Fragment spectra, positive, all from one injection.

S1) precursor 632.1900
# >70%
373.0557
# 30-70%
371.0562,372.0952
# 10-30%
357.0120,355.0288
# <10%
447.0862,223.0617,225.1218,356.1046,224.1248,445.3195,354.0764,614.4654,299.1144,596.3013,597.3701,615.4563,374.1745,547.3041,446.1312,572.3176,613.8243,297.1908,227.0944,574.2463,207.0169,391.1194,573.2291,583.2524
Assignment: Reads as siloxane background ion. This scan alone may not settle the call. (p = 0.93). Observed at 793 s.

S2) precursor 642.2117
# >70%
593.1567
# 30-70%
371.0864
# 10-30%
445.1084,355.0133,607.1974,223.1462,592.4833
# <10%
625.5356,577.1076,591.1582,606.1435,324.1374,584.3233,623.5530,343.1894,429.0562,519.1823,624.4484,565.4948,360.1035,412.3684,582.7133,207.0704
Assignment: Reads as siloxane background ion. This scan alone may not settle the call. (p = 0.93). Observed at 796 s.

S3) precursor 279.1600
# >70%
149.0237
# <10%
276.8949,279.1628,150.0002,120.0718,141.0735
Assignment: Tentative composition C16H23O4+. (p = 0.52). Observed at 801 s.
Structure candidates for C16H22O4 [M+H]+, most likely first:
  Dibutyl phthalate, CCCCOC(=O)c1ccccc1C(=O)OCCCC: 27%
  not listed: 73%
Annotated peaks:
  149.0237 C8H5O3+
  279.1628 C16H23O4+ precursor

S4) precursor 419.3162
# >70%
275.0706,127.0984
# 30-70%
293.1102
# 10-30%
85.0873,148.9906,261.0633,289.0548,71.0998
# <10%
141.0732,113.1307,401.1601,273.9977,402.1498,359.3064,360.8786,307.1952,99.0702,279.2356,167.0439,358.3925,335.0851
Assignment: The ion is C26H43O4+. This scan alone may not settle the call. Some main peaks are unassigned, so the spectrum may be mixed. Observed at 805 s.

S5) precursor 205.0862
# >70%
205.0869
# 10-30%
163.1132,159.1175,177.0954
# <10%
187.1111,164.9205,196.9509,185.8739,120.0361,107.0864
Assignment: The ion is C12H13O3+. This scan alone may not settle the call. Observed at 812 s.

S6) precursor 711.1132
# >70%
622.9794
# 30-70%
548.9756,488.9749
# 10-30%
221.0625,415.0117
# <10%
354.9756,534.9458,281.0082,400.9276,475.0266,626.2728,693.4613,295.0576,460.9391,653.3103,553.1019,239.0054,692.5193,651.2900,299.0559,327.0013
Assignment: Reads as siloxane background ion. This scan alone may not settle the call. (p = 0.93). Observed at 816 s.

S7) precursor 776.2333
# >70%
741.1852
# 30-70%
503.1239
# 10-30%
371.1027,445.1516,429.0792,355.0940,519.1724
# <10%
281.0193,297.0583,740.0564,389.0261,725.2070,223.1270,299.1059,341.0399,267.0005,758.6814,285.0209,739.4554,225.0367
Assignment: Reads as siloxane background ion. This scan alone may not settle the call. (p = 0.93). Observed at 821 s.

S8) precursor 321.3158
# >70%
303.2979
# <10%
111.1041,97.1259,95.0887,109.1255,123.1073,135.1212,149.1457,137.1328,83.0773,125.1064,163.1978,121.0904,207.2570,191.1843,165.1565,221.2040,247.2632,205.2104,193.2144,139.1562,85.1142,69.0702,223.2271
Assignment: Tentative composition C22H41O+. Another ion of the same compound would help confirm this. Some main peaks are unassigned, so the spectrum may be mixed. Observed at 827 s.

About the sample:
Acquired on: LTQ Velos ETD
Run type: pooled QC
Method: lipidomics LC-MS/MS positive mode
Title: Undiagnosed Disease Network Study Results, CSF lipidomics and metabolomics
